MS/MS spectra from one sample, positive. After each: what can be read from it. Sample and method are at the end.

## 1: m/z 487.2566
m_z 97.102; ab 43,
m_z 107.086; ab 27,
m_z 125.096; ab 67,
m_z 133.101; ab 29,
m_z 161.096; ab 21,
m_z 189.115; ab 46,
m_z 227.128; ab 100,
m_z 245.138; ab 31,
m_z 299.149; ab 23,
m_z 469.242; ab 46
Tentative formulas, best first: C24H40ClN2O6+ (score 0.10, explains 86%). Small ions: 107.086 C8H11+, 97.102 C7H13+. Eluted at 4.3 min.

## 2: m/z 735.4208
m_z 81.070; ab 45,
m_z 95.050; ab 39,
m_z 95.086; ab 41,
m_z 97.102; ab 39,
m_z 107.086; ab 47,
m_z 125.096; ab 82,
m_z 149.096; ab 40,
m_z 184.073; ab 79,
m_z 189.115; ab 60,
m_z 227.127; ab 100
Tentative formulas, best first: C42H59N2O9+ (score 0.13, explains 95%). Small ions: 107.086 C8H11+, 97.102 C7H13+, 95.086 C7H11+, 95.050 C6H7O+, 81.070 C6H9+. Eluted at 4.7 min.

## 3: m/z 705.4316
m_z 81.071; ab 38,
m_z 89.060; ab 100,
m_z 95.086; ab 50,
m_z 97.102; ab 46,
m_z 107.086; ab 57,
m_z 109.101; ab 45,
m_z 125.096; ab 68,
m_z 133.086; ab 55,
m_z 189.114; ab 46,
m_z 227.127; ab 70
Tentative formulas, best first: C38H61N2O10+ (score 0.25, explains 96%). Small ions: 109.101 C8H13+, 107.086 C8H11+, 97.102 C7H13+, 95.086 C7H11+, 89.060 C4H9O2+, 81.071 C6H9+. Possible markers: 89.060 (polyethylene glycol unit). Eluted at 5.2 min.

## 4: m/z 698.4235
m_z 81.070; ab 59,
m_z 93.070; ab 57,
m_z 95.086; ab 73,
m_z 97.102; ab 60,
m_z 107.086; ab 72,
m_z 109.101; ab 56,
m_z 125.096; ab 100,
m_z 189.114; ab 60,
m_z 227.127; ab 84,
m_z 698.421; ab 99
Tentative formulas, best first: C33H65NO12P+ (score 0.69, explains 95%); C38H61NNaO9+ (score 0.11, explains 95%). Under C33H65NO12P+: fragments: 227.127 C12H19O4+, 109.101 C8H13+, 107.086 C8H11+, 97.102 C7H13+, 95.086 C7H11+, 93.070 C7H9+, 81.070 C6H9+. Eluted at 5.2 min.

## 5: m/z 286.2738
m_z 76.076; ab 100; ion C3H10NO+,
m_z 77.080; ab 4,
m_z 81.070; ab 3,
m_z 85.102; ab 3,
m_z 95.086; ab 5; ion C7H11+,
m_z 109.101; ab 3,
m_z 268.263; ab 20; ion C17H34NO+ loss of H2O,
m_z 269.246; ab 4,
m_z 269.267; ab 4,
m_z 286.274; ab 23; ion C17H36NO2+ precursor
Tentatively N-(2-hydroxypropyl)tetradecanamide, CCCCCCCCCCCCCC(=O)NCC(C)O or a related isomer (C17H35NO2, [M+H]+). Likely class: Fatty Acyls. Eluted at 5.4 min.
Ranked candidates for C17H35NO2 [M+H]+: N-(2-hydroxypropyl)tetradecanamide, CCCCCCCCCCCCCC(=O)NCC(C)O, p=0.63; other, p=0.37

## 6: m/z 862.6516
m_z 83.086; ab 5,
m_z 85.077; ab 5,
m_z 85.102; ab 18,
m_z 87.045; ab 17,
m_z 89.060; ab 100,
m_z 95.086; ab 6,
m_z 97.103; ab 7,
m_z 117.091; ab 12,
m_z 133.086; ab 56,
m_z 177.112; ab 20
Small ions: 117.091 C6H13O2+, 95.086 C7H11+, 89.060 C4H9O2+, 87.045 C4H7O2+, 85.102 C6H13+, 85.077 C4H9N2+, 83.086 C6H11+. Possible markers: 89.060 (polyethylene glycol unit). Eluted at 5.8 min.

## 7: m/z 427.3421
m_z 81.070; ab 10; ion C6H9+,
m_z 93.070; ab 6; ion C7H9+,
m_z 95.049; ab 9; ion C6H7O+,
m_z 95.086; ab 11; ion C7H11+,
m_z 109.101; ab 8; ion C8H13+,
m_z 111.081; ab 7; ion C7H11O+,
m_z 121.101; ab 6,
m_z 153.091; ab 7,
m_z 309.278; ab 10; ion C20H37O2+,
m_z 427.340; ab 100; ion C25H47O5+ precursor
Ion formula probably C25H47O5+. Another ion of the same compound would help confirm this. Eluted at 5.9 min.

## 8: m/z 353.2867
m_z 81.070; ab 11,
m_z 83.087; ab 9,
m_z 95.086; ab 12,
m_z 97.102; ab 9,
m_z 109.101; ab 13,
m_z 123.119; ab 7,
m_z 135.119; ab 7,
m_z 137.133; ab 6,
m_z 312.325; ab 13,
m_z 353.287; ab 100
Small ions: 137.133 C10H17+, 109.101 C8H13+, 97.102 C7H13+, 95.086 C7H11+, 81.070 C6H9+. Eluted at 6.0 min.

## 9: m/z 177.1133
m_z 91.056; ab 25,
m_z 95.061; ab 38; ion C5H7N2+ loss of C4H6N2,
m_z 110.072; ab 35; ion C5H8N3+ loss of C4H5N,
m_z 119.049; ab 97,
m_z 134.071; ab 21; ion C7H8N3+ loss of C2H5N,
m_z 135.032; ab 38,
m_z 135.081; ab 27,
m_z 136.087; ab 72; ion C7H10N3+ loss of C2H3N,
m_z 137.082; ab 100; ion C6H9N4+ loss of C3H4,
m_z 177.113; ab 94; ion C9H13N4+ precursor
Composition C9H13N4+; not identified further. This scan alone may not settle the call. Eluted at 7.7 min.

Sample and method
Listed for the study as a whole: Homo sapiens, environmental samples
MS platform: Orbitrap (Q-Exactive)
Study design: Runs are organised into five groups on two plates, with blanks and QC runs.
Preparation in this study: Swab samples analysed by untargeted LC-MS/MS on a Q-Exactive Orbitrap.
Sample metadata: material: swab
